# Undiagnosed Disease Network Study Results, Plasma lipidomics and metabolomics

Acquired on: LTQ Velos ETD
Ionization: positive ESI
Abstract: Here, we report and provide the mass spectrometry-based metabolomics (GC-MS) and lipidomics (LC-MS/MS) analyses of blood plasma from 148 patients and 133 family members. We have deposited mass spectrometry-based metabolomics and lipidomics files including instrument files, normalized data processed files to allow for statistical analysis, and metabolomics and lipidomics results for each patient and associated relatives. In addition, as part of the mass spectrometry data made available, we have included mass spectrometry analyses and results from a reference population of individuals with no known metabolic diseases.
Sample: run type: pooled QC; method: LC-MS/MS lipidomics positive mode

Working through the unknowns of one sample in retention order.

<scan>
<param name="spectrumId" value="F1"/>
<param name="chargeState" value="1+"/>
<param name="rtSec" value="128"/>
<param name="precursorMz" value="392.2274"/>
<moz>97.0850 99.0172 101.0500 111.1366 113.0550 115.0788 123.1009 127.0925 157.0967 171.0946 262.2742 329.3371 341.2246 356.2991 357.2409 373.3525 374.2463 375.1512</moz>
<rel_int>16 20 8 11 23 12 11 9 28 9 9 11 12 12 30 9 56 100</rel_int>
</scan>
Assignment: Ion formula probably C18H34NO8+. This scan alone may not settle the call. Much of the strong signal is not assigned to this ion.

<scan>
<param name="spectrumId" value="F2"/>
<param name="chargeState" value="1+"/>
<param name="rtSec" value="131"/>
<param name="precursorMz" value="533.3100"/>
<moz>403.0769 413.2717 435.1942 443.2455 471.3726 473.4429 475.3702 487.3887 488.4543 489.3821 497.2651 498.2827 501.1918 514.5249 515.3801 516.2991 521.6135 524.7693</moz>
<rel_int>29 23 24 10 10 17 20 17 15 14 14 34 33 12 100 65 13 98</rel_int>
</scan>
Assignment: Ion formula probably C28H46NaO8+. This scan alone may not settle the call. Much of the strong signal is not assigned to this ion.

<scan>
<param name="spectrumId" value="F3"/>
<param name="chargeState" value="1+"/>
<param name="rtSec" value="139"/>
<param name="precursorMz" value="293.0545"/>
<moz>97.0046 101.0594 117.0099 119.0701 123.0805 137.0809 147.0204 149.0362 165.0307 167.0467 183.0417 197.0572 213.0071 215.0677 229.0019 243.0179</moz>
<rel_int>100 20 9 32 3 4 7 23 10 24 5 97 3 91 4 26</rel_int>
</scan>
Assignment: Likely inorganic or metal-containing ion. This scan alone may not settle the call.

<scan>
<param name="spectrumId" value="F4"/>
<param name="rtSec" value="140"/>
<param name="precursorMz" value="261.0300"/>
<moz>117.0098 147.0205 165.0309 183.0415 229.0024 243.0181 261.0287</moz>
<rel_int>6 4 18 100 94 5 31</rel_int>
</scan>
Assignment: Likely metal adduct ion.

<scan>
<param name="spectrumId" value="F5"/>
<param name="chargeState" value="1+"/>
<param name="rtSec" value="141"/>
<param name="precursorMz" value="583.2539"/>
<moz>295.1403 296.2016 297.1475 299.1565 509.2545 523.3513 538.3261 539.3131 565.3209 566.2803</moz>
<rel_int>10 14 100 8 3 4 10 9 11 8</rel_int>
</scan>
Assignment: Ion formula probably C33H35N4O6+. This scan alone may not settle the call.
Peaks: 295.1403: C13H19N4O4+ | 296.2016: C20H26NO+ | 297.1475: C19H21O3+

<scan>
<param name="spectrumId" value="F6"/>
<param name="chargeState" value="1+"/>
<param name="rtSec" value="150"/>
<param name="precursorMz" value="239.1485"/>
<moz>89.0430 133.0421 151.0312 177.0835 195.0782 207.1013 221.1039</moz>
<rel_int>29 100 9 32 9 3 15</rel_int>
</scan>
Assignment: The ion is C10H23O6+. This scan alone may not settle the call. Much of the strong signal is not assigned to this ion.

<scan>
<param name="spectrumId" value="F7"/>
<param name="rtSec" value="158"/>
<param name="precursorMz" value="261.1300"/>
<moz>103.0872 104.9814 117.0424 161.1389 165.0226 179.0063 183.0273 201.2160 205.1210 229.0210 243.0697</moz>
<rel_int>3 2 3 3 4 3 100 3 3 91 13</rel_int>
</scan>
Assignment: The ion is C10H22NaO6+. This ion alone may not settle the call. Much of the strong signal is not assigned to this ion.

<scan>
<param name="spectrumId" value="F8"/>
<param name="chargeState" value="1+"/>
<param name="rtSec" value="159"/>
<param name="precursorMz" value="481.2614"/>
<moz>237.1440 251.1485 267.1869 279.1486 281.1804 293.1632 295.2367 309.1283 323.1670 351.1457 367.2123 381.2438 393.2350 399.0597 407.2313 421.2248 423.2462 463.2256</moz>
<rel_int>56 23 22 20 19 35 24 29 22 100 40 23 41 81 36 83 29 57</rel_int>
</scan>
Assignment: Ion formula probably C20H42NaO11+. This ion alone may not settle the call.
